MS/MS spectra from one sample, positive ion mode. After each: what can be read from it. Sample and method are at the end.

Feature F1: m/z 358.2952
74.0970=100 "C4H12N+"|219.7981=14|57.0706=12 "C4H9+"|303.3426=5|59.9134=4|89.9331=4|223.1575=4|355.3194=4
Call: Best ion formula, uncertain: C20H40NO4+. A better scan would help confirm this. RT 8.9 min.

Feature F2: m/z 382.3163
74.0970=100|59.0498=87 "C3H7O+"|57.0706=19 "C4H9+"|115.1123=8 "C7H15O+"|117.0916=4 "C6H13O2+"|130.0375=4|105.0333=4 "C7H5O+"|311.6614=4
Call: Best ion formula, uncertain: C19H44NO6+. Another ion of the same compound would help confirm this. RT 9.1 min.

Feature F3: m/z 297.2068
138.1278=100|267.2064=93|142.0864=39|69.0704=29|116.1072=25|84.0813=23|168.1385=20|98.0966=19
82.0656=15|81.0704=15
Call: Fragments with one fitting formula: 138.1278 C9H16N+, 116.1072 C6H14NO+, 98.0966 C6H12N+, 84.0813 C5H10N+, 82.0656 C5H8N+, 81.0704 C6H9+, 69.0704 C5H9+. Often a marker: 84.0813 (lysine or pipecolate immonium); isomers are possible. RT 9.1 min.

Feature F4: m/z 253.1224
235.1119=100 "C17H15O+ (loss of H2O)"|175.0754=92 "C11H11O2+ (loss of C6H6)"|253.1215=46 "precursor"|95.0860=33 "C7H11+"|98.9846=28|81.0704=27 "C6H9+"|109.1015=26|69.0705=22 "C5H9+"
207.0802=20 "C15H11O+ (loss of C2H6O)"|119.0856=18 "C9H11+"
Call: Ion C17H17O2+, likely [M+H]+ of C17H16O2; structure open. A better scan would help confirm this. RT 9.3 min.

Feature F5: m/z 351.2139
351.2135=100 "precursor"|95.0857=18 "C7H11+"|219.8523=18|107.0856=17 "C8H11+"|81.0704=13 "C6H9+"|109.1013=13 "C8H13+"|93.0699=11 "C7H9+"|74.0971=10
121.1013=10 "C9H13+"|119.0855=9 "C9H11+"
Call: Best ion formula, uncertain: C18H32NaO5+. This spectrum alone may not be enough to confirm it. RT 9.4 min.

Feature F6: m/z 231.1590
161.0597=100|185.1324=98|121.1014=80 "C9H13+"|175.0753=78|171.1170=74|119.0859=62 "C9H11+"|81.0703=61 "C6H9+"|157.1010=60
139.1114=56 "C9H15O+ (loss of C3H8O3)"|69.0704=50 "C5H9+"
Call: Best ion formula, uncertain: C12H23O4+. RT 9.4 min.

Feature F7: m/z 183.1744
74.0970=100|113.9640=72|183.1743=66 "precursor"|71.0498=61 "C4H7O+"|57.0705=59 "C4H9+"|71.0861=41 "C5H11+"|95.0859=39 "C7H11+ (loss of C5H12O)"|81.0704=38 "C6H9+"
131.9743=38|72.9377=30
Call: Composition C12H23O+; not identified further. RT 9.5 min.

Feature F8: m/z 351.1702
181.0647=100 "C13H9O+"|74.0971=19 "C4H12N+"|81.0703=13 "C6H9+"|95.0857=12 "C7H11+"|93.0701=9 "C7H9+"|107.0857=8 "C8H11+"|121.1011=8 "C9H13+"|119.0855=7 "C9H11+"
147.1166=6 "C11H15+"|145.1004=6
Call: Best ion formula, uncertain: C21H23N2O3+. RT 9.5 min.

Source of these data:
Source given for the study: environmental samples
MS platform: Q Exactive
Sample metadata: material: seawater dissolved organic matter (PPL extract); setting: CTD cast seawater; method: LC-MS/MS positive mode, Q Exactive
Study: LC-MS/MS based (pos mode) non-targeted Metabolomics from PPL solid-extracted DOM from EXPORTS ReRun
Keywords: dom, EXPORTS, Marine Metabolomics
